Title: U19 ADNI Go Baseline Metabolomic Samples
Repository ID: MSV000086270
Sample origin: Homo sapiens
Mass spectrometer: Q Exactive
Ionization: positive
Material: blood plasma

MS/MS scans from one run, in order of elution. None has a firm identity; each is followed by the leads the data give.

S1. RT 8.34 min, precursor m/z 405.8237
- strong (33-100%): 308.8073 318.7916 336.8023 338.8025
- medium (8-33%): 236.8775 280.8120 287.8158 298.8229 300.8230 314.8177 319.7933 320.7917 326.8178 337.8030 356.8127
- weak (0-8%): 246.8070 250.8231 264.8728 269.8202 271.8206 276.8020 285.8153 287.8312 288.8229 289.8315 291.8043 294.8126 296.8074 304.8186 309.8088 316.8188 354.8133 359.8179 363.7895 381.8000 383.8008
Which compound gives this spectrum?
Likely inorganic or metal-containing ion. (p = 0.80)

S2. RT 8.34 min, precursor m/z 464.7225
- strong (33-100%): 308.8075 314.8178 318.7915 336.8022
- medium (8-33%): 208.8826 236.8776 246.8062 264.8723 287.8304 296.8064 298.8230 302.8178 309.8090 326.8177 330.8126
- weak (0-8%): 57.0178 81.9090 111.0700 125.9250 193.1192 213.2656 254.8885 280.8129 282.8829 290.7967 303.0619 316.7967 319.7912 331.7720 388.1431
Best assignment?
Likely inorganic or metal-containing ion. (p = 0.80)

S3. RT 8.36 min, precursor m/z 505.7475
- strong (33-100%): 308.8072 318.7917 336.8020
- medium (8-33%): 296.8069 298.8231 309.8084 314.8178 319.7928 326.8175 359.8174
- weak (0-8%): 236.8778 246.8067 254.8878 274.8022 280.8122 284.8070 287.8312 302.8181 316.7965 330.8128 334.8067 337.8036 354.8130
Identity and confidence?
Likely inorganic or metal-containing ion. (p = 0.80)

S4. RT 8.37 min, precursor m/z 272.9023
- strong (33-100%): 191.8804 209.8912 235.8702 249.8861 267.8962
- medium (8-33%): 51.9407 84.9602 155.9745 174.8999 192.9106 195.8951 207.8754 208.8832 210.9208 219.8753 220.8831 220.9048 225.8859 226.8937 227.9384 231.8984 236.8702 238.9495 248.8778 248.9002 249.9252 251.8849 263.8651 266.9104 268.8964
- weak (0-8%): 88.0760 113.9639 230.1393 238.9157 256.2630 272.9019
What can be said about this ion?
Likely inorganic or metal-containing ion. (p = 0.80)

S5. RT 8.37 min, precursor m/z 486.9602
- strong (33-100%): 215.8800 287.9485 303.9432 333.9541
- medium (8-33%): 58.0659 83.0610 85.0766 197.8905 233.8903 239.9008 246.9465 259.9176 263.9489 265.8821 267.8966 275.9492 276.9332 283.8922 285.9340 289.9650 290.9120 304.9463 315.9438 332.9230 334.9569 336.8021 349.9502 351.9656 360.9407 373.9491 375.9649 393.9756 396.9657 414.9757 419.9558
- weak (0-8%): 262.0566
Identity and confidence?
Likely inorganic or metal-containing ion. (p = 0.80)

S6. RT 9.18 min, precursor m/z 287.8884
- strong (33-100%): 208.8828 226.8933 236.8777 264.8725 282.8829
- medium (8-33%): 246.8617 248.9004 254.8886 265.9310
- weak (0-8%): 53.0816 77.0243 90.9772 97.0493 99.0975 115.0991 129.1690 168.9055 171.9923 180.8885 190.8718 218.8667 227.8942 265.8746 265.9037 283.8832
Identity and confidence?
Likely inorganic or metal-containing ion. (p = 0.80)

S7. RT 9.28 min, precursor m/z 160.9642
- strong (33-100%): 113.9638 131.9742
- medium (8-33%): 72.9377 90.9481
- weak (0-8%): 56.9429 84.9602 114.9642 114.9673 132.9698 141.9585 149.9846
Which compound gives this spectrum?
Likely inorganic or metal-containing ion. (p = 0.80)

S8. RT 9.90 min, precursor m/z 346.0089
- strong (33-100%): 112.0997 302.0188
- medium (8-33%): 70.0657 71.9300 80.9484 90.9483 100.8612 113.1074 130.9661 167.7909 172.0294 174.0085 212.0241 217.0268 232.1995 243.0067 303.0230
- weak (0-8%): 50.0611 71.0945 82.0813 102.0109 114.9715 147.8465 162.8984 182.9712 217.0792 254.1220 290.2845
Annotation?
Neutral losses: CO2 to 302.0188. No formula scored well. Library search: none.
